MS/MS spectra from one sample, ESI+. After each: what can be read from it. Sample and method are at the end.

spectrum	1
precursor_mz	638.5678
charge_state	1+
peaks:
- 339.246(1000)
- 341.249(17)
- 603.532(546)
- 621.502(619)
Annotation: Mass differences fit H2O + NH3 to 603.532. Ion formula probably C39H76NO5+. Much of the strong signal is not assigned to this ion. Observed at 1387 s.

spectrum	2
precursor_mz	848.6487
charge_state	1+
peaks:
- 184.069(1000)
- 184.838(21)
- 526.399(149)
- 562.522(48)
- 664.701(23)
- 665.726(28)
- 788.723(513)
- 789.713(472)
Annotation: Ion formula probably C50H91NO7P+. Much of the strong signal is not assigned to this ion. Observed at 1353 s.

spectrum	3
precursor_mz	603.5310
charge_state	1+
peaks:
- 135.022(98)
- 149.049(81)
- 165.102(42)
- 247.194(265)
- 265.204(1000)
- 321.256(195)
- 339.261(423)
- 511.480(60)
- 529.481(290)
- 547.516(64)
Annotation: The ion is C39H71O4+. A better scan would help confirm this. Much of the strong signal is not assigned to this ion. Observed at 1388 s.

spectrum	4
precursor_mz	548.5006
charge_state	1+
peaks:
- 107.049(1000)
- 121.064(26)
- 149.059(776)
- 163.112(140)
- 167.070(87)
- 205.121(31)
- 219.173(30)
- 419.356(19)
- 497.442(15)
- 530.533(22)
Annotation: [M+NH4]+ of C35H62O3; probably Irganox 1076, CCCCCCCCCCCCCCCCCCOC(=O)CCc1cc(C(C)(C)C)c(O)c(C(C)(C)C)c1 or a near isomer. Likely class: Fatty Acyls. Observed at 1390 s.
Ranked candidates for C35H62O3 [M+NH4]+: Irganox 1076, CCCCCCCCCCCCCCCCCCOC(=O)CCc1cc(C(C)(C)C)c(O)c(C(C)(C)C)c1: 82%; not listed: 18%

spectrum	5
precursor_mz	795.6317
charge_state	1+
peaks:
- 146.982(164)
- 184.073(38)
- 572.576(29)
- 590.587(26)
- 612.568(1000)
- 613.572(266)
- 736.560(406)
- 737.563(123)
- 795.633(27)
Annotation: Mass differences fit C3H9N to 736.560. Likely formula C44H89N2O6P ([M+Na]+, ion C44H89N2NaO6P+). Likely class: Sphingolipids. Observed at 1350 s.

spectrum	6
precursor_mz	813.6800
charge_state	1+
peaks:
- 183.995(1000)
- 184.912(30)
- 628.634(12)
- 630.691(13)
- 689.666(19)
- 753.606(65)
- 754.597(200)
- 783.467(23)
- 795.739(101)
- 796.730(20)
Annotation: Ion formula probably C47H94N2O6P+. A better scan would help confirm this. Observed at 1354 s.

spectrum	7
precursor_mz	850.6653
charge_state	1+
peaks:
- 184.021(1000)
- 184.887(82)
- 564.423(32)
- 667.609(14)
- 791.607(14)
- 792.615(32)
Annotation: Ion formula probably C50H93NO7P+. A better scan would help confirm this. Much of the strong signal is not assigned to this ion. Observed at 1361 s.

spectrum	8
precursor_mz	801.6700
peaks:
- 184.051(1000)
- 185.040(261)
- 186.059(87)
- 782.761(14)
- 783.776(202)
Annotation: A weak lead: SM 41:2;O2, C46H91N2O6P, [M+H]+. The selected precursor is its M+2 isotope peak. Observed at 1356 s.

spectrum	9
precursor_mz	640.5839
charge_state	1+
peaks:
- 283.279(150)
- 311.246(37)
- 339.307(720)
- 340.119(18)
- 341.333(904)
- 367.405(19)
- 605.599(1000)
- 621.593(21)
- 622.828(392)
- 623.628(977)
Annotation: The ion is C39H78NO5+. A better scan would help confirm this. Much of the strong signal is not assigned to this ion. Observed at 1445 s.

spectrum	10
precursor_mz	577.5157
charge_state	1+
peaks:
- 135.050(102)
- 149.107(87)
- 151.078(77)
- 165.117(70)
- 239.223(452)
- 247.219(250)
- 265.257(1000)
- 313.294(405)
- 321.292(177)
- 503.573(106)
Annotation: The ion is C37H69O4+. A better scan would help confirm this. Observed at 1386 s.

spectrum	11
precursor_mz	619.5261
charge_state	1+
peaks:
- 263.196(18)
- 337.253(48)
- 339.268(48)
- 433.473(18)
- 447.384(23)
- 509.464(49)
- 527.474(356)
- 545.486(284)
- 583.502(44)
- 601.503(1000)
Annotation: The ion is C39H71O5+. A better scan would help confirm this. Much of the strong signal is not assigned to this ion. Observed at 1336 s.

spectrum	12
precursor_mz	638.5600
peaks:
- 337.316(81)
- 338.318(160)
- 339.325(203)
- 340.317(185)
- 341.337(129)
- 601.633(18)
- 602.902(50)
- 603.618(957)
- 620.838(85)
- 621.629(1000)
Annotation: Reads as inorganic or metal-containing ion. A better scan would help confirm this. Observed at 1336 s.

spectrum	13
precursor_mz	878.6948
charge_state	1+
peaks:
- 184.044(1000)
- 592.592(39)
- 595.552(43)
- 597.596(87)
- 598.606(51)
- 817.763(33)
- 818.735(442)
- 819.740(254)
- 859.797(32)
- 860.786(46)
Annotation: Ion formula probably C52H97NO7P+. A better scan would help confirm this. Observed at 1431 s.

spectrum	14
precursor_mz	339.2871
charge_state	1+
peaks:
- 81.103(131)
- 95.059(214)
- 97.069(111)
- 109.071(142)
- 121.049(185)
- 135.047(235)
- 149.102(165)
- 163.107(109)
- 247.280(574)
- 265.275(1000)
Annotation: The ion is C21H39O3+. A better scan would help confirm this. Much of the strong signal is not assigned to this ion. Observed at 1388 s.

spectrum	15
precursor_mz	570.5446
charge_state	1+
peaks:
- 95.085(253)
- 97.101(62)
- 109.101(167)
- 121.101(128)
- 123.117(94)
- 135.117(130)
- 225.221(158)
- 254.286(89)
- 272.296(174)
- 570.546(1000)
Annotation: Fragments with one fitting formula: 135.117 C10H15+, 109.101 C8H13+, 95.085 C7H11+. No formula scored well. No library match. Observed at 1347 s.

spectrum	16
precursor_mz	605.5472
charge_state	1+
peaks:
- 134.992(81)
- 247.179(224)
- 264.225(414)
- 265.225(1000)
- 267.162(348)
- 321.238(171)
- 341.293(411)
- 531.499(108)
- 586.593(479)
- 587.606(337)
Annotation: The ion is C39H73O4+. A better scan would help confirm this. Much of the strong signal is not assigned to this ion. Observed at 1446 s.

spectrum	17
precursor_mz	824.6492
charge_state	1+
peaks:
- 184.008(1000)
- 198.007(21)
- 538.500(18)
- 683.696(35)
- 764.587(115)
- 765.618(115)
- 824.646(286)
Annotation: The ion is C48H91NO7P+. A better scan would help confirm this. Observed at 1372 s.

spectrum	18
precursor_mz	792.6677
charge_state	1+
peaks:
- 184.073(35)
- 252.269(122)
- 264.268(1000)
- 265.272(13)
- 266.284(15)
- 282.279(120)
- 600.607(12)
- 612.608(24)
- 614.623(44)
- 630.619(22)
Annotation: Likely the lipid HexCer 42:2;O2 (C48H91NO8, [M+H-H2O]+). Observed at 1400 s.

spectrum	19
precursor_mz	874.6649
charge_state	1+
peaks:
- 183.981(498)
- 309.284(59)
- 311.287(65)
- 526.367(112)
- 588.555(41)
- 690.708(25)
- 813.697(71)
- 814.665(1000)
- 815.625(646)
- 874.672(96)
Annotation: The ion is C52H93NO7P+. A better scan would help confirm this. Observed at 1364 s.

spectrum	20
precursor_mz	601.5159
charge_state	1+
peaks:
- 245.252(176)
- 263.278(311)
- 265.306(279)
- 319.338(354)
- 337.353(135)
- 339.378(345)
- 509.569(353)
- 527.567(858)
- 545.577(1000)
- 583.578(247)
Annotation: Ion formula probably C39H69O4+. A better scan would help confirm this. Much of the strong signal is not assigned to this ion. Observed at 1333 s.

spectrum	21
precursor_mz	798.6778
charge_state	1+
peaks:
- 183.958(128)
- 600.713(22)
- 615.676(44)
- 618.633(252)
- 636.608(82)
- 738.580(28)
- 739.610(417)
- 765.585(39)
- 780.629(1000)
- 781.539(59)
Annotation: Ion formula probably C47H92NO8+. A better scan would help confirm this. Observed at 1430 s.

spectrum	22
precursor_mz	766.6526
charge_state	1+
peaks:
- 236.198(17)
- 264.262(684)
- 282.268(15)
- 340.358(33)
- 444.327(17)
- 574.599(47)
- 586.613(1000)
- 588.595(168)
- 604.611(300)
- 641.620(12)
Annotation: The ion is C46H88NO7+. A better scan would help confirm this. Observed at 1399 s.

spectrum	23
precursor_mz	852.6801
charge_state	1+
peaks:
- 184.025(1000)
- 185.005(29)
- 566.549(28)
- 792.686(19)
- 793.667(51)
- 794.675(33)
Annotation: Ion formula probably C50H95NO7P+. A better scan would help confirm this. Observed at 1424 s.

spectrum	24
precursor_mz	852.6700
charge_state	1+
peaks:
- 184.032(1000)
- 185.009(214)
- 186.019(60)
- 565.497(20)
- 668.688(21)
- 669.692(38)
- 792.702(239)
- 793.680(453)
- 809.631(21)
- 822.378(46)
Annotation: Ion formula probably C50H93NO7P+. The selected precursor is its M+2 isotope peak. Observed at 1363 s.

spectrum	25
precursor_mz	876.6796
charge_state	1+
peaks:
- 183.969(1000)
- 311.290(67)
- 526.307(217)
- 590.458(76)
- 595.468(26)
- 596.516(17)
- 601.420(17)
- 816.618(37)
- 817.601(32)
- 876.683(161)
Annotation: Ion formula probably C52H95NO7P+. A better scan would help confirm this. Much of the strong signal is not assigned to this ion. Observed at 1414 s.

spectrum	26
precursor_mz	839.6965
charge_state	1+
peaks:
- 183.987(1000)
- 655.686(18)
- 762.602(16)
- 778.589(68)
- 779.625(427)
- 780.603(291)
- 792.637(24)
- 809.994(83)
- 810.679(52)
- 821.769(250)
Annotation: Ion formula probably C49H96N2O6P+. A better scan would help confirm this. Observed at 1391 s.

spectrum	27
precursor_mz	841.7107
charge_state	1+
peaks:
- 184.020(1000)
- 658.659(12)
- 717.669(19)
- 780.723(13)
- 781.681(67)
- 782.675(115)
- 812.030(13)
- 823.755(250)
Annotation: The ion is C49H98N2O6P+. A better scan would help confirm this. Observed at 1435 s.

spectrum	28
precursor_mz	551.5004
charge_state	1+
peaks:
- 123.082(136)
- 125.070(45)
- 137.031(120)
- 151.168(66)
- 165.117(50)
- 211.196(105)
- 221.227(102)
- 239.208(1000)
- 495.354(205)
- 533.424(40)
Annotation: The ion is C35H67O4+. A better scan would help confirm this. Observed at 1384 s.

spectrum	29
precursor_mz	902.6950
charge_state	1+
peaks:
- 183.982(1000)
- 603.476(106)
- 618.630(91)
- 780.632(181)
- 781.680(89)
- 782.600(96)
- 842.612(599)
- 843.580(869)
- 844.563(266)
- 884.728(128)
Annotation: Ion formula probably C54H97NO7P+. A better scan would help confirm this. Observed at 1411 s.

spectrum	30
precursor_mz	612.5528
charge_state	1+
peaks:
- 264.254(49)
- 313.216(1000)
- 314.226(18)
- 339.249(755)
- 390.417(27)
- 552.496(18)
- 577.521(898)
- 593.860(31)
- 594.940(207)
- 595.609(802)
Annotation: Ion formula probably C37H74NO5+. Observed at 1386 s.

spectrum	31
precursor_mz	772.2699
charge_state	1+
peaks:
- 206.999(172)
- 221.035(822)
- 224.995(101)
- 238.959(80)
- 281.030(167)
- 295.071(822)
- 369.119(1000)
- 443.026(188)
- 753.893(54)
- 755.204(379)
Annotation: Reads as siloxane background ion. A better scan would help confirm this. Observed at 1425 s.

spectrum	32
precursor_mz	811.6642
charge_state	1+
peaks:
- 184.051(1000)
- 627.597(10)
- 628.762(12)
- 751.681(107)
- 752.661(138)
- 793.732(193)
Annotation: Likely formula C47H91N2O6P ([M+H]+, ion C47H92N2O6P+). Likely class: Sphingolipids. A better scan would help confirm this. Observed at 1338 s.

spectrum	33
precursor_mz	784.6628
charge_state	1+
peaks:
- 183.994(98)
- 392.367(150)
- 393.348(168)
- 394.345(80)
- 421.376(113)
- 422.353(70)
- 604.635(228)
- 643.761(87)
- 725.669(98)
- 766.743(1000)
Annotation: Ion formula probably C46H90NO8+. A better scan would help confirm this. Much of the strong signal is not assigned to this ion. Observed at 1399 s.

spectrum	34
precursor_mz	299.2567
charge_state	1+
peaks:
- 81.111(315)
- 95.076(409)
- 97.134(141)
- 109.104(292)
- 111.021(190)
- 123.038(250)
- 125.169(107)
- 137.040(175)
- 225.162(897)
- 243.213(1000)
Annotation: The ion is C18H35O3+. A better scan would help confirm this. Much of the strong signal is not assigned to this ion. Observed at 1350 s.

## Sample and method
Species: Homo sapiens
MS platform: LTQ Velos ETD
Method: LC-MS/MS lipidomics, positive mode
Clinical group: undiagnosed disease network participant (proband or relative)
Material: blood plasma
Dataset: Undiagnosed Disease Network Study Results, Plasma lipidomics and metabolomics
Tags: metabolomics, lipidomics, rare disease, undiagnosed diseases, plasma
